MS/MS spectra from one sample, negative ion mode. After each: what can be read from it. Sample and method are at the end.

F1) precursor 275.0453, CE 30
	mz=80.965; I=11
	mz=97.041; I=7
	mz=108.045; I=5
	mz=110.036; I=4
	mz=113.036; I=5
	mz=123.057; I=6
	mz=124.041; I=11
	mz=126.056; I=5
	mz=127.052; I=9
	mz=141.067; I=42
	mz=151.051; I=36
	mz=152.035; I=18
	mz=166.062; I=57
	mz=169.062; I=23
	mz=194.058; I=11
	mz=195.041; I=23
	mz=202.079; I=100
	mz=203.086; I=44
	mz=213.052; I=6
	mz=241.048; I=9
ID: By mass alone: 169.062 C7H9N2O3-, 141.067 C6H9N2O2-, 126.056 C6H8NO2-, 124.041 C6H6NO2-, 123.057 C6H7N2O-, 113.036 C4H5N2O2-, 108.045 C6H6NO-, 97.041 C4H5N2O-. The spectrum may be mixed. RT 147 s.

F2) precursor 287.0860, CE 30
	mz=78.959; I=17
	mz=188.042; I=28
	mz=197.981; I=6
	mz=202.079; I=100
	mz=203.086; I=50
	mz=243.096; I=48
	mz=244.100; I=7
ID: The ion is C15H15N2O2S-. A better scan would help confirm this. Much of the strong signal is not assigned to this ion. RT 147 s.

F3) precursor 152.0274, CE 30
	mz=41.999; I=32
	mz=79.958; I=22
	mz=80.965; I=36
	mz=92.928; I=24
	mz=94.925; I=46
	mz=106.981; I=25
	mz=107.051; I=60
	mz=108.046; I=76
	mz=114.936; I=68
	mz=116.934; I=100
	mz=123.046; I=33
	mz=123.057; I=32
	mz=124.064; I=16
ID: Likely inorganic or metal-containing ion. Estimated probability 0.80. The spectrum may be mixed. RT 148 s.

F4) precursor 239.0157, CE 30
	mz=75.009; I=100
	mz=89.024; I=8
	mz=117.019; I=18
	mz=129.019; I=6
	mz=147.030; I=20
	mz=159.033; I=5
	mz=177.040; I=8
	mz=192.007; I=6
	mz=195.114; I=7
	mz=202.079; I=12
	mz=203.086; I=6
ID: By mass alone: 147.030 C5H7O5-, 129.019 C5H5O4-, 117.019 C4H5O4-, 89.024 C3H5O3-, 75.009 C2H3O3-. The spectrum may be mixed. RT 148 s.

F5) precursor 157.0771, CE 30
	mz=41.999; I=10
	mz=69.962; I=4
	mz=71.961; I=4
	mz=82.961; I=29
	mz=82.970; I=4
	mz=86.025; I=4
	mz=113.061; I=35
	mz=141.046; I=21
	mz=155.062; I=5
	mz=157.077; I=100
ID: By mass alone: 141.046 C9H5N2-. RT 149 s.

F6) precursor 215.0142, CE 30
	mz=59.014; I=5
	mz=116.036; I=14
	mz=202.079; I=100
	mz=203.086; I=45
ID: By mass alone: 116.036 C4H6NO3-, 59.014 C2H3O2-. RT 151 s.

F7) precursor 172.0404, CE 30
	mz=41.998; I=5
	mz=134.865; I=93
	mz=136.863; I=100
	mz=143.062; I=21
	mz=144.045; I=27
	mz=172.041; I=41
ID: Likely formula C10H7NO2 ([M-H]-, ion C10H6NO2-). Much of the strong signal is not assigned to this ion. The spectrum may be mixed. RT 152 s.

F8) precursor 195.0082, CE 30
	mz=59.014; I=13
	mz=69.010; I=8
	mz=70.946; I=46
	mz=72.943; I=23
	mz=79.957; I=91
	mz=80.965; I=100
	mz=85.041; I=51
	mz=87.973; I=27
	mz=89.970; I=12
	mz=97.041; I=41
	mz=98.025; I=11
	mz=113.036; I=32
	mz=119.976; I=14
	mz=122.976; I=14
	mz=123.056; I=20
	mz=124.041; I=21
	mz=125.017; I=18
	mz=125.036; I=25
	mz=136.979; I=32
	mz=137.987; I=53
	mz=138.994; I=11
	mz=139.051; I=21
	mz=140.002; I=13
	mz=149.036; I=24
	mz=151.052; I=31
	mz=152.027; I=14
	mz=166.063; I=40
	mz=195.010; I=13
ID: Tentative composition C4H7N2O5S-. Estimated probability 0.56. The spectrum may be mixed. RT 152 s.
Peak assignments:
  m/z 195.010 precursor
  m/z 140.002 C2H6NO4S- (C2HNO lost)
  m/z 137.987 C2H4NO4S- (C2H3NO lost)
  m/z 122.976 C2H3O4S- (C2H4N2O lost)
  m/z 119.976 C2H2NO3S- (C2H5NO2 lost)
  m/z 113.036 C4H5N2O2- (H2O3S lost)
  m/z 98.025 C4H4NO2- (H3NO3S lost)
  m/z 97.041 C4H5N2O- (H2O4S lost)
  m/z 85.041 C3H5N2O- (CH2O4S lost)
  m/z 80.965 HO3S- (C4H6N2O2 lost)
  m/z 69.010 C2HN2O- (C2H6O4S lost)
  m/z 59.014 C2H3O2- (C2H4N2O3S lost)

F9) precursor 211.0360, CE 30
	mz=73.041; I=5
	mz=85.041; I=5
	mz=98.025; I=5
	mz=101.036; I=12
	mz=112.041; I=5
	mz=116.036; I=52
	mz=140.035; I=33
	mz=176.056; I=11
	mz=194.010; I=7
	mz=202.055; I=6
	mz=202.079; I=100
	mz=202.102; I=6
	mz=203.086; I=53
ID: By mass alone: 140.035 C6H6NO3-, 116.036 C4H6NO3-, 101.036 C3H5N2O2-. RT 153 s.

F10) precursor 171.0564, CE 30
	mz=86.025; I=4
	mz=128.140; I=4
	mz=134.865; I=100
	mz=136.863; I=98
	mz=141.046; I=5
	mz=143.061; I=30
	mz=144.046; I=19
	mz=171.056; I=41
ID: Likely formula C10H8N2O ([M-H]-, ion C10H7N2O-). Much of the strong signal is not assigned to this ion. The spectrum may be mixed. RT 153 s.

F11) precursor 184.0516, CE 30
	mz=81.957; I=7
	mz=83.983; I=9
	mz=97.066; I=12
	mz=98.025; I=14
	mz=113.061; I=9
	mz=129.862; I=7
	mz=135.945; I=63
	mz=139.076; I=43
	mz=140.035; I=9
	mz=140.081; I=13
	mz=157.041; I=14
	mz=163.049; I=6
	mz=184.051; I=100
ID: Not annotated. The spectrum may be mixed. RT 153 s.

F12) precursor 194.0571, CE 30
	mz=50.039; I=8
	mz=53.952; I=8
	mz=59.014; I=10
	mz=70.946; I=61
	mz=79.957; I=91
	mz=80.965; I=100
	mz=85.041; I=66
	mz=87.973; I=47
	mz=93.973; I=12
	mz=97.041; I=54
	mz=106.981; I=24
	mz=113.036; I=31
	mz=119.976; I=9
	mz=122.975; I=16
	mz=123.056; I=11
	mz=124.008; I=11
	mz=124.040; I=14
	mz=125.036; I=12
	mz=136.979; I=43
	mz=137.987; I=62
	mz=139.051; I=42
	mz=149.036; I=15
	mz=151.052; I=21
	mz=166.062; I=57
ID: The ion is C8H8N3O3-. A better scan would help confirm this. Much of the strong signal is not assigned to this ion. The spectrum may be mixed. RT 154 s.

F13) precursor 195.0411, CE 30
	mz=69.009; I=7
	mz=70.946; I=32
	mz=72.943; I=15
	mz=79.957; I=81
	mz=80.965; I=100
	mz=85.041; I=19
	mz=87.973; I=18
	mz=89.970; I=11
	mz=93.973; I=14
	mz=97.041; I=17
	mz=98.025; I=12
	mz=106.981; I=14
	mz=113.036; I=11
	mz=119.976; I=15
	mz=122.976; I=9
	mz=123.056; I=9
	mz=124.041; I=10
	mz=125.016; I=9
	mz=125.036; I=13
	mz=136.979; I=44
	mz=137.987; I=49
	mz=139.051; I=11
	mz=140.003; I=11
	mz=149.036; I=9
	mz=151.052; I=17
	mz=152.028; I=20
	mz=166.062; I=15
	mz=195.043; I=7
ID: The ion is C8H7N2O4-. This ion alone may not settle the call. Much of the strong signal is not assigned to this ion. The spectrum may be mixed. RT 154 s.

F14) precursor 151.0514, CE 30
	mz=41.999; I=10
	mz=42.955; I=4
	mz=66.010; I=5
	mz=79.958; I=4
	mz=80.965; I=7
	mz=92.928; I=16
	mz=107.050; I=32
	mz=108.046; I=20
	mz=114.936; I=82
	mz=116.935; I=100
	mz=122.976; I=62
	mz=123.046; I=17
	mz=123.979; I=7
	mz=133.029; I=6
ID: Likely formula C7H8N2O2 ([M-H]-, ion C7H7N2O2-). Much of the strong signal is not assigned to this ion. RT 155 s.

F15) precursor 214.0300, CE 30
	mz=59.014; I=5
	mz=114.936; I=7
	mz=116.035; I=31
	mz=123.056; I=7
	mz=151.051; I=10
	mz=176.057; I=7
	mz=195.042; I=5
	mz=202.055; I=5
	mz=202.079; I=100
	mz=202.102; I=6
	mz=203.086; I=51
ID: Tentative composition C6H11ClNO5-. The selected precursor is its M+2 isotope peak. RT 156 s.

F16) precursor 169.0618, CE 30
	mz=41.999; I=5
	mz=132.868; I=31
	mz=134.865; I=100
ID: Tentative composition C7H9N2O3-. Much of the strong signal is not assigned to this ion. The spectrum may be mixed. RT 156 s.

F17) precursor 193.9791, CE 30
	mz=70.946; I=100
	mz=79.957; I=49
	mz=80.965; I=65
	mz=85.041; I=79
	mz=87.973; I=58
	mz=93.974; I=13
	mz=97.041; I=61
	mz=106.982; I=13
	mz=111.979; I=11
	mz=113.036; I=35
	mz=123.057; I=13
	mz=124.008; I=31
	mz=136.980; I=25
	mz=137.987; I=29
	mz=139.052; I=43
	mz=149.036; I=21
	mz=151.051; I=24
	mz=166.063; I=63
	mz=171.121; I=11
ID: No confident match or formula. The spectrum may be mixed. RT 157 s.

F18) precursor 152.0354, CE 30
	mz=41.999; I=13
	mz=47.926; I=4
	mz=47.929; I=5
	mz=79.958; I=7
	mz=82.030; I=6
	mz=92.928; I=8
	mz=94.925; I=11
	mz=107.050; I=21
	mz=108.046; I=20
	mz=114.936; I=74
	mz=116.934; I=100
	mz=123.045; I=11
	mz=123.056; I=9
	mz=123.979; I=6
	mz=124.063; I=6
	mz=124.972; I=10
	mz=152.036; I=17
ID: The ion is C7H6NO3-. Possibly formed in the source. Much of the strong signal is not assigned to this ion. The spectrum may be mixed. RT 157 s.

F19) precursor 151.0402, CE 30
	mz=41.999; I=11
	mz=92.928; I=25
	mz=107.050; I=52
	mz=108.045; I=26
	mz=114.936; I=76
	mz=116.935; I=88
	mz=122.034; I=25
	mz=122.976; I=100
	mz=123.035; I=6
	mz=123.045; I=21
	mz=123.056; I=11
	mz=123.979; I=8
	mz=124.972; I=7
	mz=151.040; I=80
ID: Likely formula C8H8O3 ([M-H]-, ion C8H7O3-). Much of the strong signal is not assigned to this ion. The spectrum may be mixed. RT 158 s.

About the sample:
Acquired on: Thermo Orbitrap Exploris 120
This injection: run type: pooled QC; material: Tumor cells; chromatography: HILIC; ACQUITY UPLC BEH Amide (150 x 2.1 mm, 1.7 μm)
Data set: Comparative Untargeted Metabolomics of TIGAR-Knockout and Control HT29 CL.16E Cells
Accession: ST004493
